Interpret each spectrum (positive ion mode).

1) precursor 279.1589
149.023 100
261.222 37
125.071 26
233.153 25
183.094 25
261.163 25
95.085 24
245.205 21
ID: C16H23O4+; most likely C16H22O4 as [M+H]+. No structure assigned. Retention time: 4567 s.

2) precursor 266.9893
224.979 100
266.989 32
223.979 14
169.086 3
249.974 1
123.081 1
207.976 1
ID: Likely inorganic or metal-containing ion. Estimated probability 0.80. Retention time: 4476 s.

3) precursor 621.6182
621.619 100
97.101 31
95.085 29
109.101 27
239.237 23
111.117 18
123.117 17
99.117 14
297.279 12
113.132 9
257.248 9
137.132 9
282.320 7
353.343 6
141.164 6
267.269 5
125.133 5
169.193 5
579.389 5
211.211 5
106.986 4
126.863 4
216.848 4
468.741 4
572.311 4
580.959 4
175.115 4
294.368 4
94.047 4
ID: Ranked ion formulas (unconfirmed): C41H81O3+ 0.80. Top candidate: [M+H]+ of C41H80O3. If C41H81O3+: fragment formulas: 353.343 C23H45O2+, 297.279 C19H37O2+, 267.269 C18H35O+, 257.248 C16H33O2+, 239.237 C16H31O+, 141.164 C10H21+, 137.132 C10H17+, 125.133 C9H17+, 123.117 C9H15+, 113.132 C8H17+, 111.117 C8H15+, 109.101 C8H13+, 99.117 C7H15+, 97.101 C7H13+, 95.085 C7H11+. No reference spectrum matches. Retention time: 4444 s.

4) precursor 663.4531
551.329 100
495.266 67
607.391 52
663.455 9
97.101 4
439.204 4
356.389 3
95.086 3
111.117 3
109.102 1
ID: [M+H]+ of C42H63O4P; best candidate, uncertain: Tris(2,4-di-tert-butylphenyl)phosphate, CC(C)(C)c1ccc(OP(=O)(Oc2ccc(C(C)(C)C)cc2C(C)(C)C)Oc2ccc(C(C)(C)C)cc2C(C)(C)C)c(C(C)(C)C)c1. Class: Organic phosphoric acids and derivatives. Estimated probability 0.54. Retention time: 4455 s.
Possible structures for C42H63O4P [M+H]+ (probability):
- Tris(2,4-di-tert-butylphenyl)phosphate, CC(C)(C)c1ccc(OP(=O)(Oc2ccc(C(C)(C)C)cc2C(C)(C)C)Oc2ccc(C(C)(C)C)cc2C(C)(C)C)c(C(C)(C)C)c1, p=54%
- tris(3,5-ditert-butylphenyl) phosphate, CC(C)(C)c1cc(OP(=O)(Oc2cc(C(C)(C)C)cc(C(C)(C)C)c2)Oc2cc(C(C)(C)C)cc(C(C)(C)C)c2)cc(C(C)(C)C)c1, p=4%
- something else, p=42%
Peak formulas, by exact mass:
- 97.101: C7H13+
- 495.266: C30H40O4P+ (C12H24 lost)
- 551.329: C34H48O4P+ (C8H16 lost)
- 607.391: C38H56O4P+ (C4H8 lost)
- 663.455: C42H64O4P+ precursor

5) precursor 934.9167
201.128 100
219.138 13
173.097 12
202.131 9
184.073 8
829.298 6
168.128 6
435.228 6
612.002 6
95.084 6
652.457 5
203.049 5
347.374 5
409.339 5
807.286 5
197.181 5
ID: Ion formula probably C60H120NO5+. Retention time: 4461 s.
Peak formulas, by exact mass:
- 173.097: C12H13O+
- 201.128: C14H17O+
- 219.138: C14H19O2+

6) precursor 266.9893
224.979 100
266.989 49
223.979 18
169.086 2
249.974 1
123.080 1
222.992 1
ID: Likely inorganic or metal-containing ion. Estimated probability 0.80. Retention time: 4538 s.

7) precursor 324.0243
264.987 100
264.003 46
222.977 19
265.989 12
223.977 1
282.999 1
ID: Mass differences fit C2H4O2 to 264.003. Ranked ion formulas (unconfirmed): C8H16KNO8P+ 0.38. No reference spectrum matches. Retention time: 4518 s.

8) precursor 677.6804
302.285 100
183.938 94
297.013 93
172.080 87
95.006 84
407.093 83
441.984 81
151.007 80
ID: Ion formula probably C45H89O3+. This scan alone may not settle the call. Retention time: 4527 s.

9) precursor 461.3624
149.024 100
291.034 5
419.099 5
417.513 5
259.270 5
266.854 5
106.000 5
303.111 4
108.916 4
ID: Ion formula probably C29H49O4+. Class: Benzene and substituted derivatives. Estimated probability 0.71. Retention time: 4473 s.
Possible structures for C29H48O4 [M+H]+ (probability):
- 1-O-decyl 2-O-undecyl benzene-1,2-dicarboxylate, CCCCCCCCCCCOC(=O)c1ccccc1C(=O)OCCCCCCCCCC, p=17%
- 1-O-decyl 2-O-(9-methyldecyl) benzene-1,2-dicarboxylate, CCCCCCCCCCOC(=O)c1ccccc1C(=O)OCCCCCCCCC(C)C, p=6%
- 1-O-hexadecyl 2-O-(3-methylbutyl) benzene-1,2-dicarboxylate, CCCCCCCCCCCCCCCCOC(=O)c1ccccc1C(=O)OCCC(C)C, p=5%
- 2-O-(8-methylnonyl) 1-O-undecyl benzene-1,2-dicarboxylate, CCCCCCCCCCCOC(=O)c1ccccc1C(=O)OCCCCCCCC(C)C, p=4%
- 2-O-hexan-3-yl 1-O-pentadecyl benzene-1,2-dicarboxylate, CCCCCCCCCCCCCCCOC(=O)c1ccccc1C(=O)OC(CC)CCC, p=4%
- something else, p=64%
Peak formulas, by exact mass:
- 149.024: C8H5O3+

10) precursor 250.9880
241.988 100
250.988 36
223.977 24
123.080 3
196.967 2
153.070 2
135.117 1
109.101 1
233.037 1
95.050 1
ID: Likely inorganic or metal-containing ion. Estimated probability 0.80. Retention time: 4516 s.

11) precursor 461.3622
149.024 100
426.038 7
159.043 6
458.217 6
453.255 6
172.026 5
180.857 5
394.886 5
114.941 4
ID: Ion formula probably C29H49O4+. Class: Benzene and substituted derivatives. Estimated probability 0.60. Retention time: 4539 s.
Possible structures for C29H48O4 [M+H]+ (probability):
- 1-O-decyl 2-O-undecyl benzene-1,2-dicarboxylate, CCCCCCCCCCCOC(=O)c1ccccc1C(=O)OCCCCCCCCCC, p=17%
- 1-O-decyl 2-O-(9-methyldecyl) benzene-1,2-dicarboxylate, CCCCCCCCCCOC(=O)c1ccccc1C(=O)OCCCCCCCCC(C)C, p=5%
- 1-O-hexadecyl 2-O-(3-methylbutyl) benzene-1,2-dicarboxylate, CCCCCCCCCCCCCCCCOC(=O)c1ccccc1C(=O)OCCC(C)C, p=4%
- 2-O-(8-methylnonyl) 1-O-undecyl benzene-1,2-dicarboxylate, CCCCCCCCCCCOC(=O)c1ccccc1C(=O)OCCCCCCCC(C)C, p=3%
- something else, p=71%
Peak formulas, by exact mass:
- 149.024: C8H5O3+
- 159.043: C10H7O2+

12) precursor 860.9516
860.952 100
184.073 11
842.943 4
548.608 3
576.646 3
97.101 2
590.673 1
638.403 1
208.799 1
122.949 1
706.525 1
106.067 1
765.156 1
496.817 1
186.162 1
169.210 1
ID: Mass differences fit H2O to 842.943. Small ions: 97.101 C7H13+. No formula scored well. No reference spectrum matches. Retention time: 4453 s.

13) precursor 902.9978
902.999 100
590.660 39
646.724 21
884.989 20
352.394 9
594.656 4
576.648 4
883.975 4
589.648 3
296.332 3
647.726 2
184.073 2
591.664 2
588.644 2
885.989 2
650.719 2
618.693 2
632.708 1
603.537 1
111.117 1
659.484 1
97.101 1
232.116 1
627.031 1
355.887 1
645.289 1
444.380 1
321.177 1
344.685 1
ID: Ion formula probably C62H128NO+. Estimated probability 0.57. Retention time: 4483 s.
Possible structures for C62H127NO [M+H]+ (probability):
- CCCCCCCCCCCCCCCCCCCCCC[N+]([O-])(CCCCCCCCCCCCCCCCCC)CCCCCCCCCCCCCCCCCCCCCC (in silico), p=17%
- something else, p=83%
Peak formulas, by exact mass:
- 296.332: C20H42N+
- 352.394: C24H50N+
- 590.660: C41H84N+
- 594.656: C40H84NO+
- 618.693: C43H88N+
- 646.724: C45H92N+
- 650.719: C44H92NO+
- 884.989: C62H126N+ (H2O lost)
- 902.999: C62H128NO+ precursor

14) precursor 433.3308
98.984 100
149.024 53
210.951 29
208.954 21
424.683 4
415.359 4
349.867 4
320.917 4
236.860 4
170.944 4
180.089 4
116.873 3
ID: Ion formula probably C27H45O4+. This scan alone may not settle the call. Much of the strong signal is not assigned to this ion. Retention time: 4559 s.

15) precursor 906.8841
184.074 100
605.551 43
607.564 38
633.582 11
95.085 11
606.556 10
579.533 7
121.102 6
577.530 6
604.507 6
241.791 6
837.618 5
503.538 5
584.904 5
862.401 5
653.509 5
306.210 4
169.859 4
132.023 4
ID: Small ions: 121.102 C9H13+, 95.085 C7H11+. No formula scored well. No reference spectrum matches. Retention time: 4431 s.

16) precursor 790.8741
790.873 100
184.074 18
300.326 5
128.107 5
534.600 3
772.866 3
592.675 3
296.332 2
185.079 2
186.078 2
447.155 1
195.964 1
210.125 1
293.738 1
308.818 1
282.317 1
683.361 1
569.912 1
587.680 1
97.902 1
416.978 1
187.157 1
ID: Mass differences fit H2O to 772.866. Small ions: 128.107 C7H14NO+. No formula scored well. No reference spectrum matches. Retention time: 4433 s.

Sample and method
Organism or sample type: Homo sapiens
Mass spectrometer: LTQ Orbitrap Velos
Preparation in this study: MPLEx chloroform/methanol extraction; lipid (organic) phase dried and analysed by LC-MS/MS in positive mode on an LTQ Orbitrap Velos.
Treatment: icMERS-CoV infection
Material: Calu-3 2B4 cells
Time: 18 hours
Method: lipidomics, positive mode
Project: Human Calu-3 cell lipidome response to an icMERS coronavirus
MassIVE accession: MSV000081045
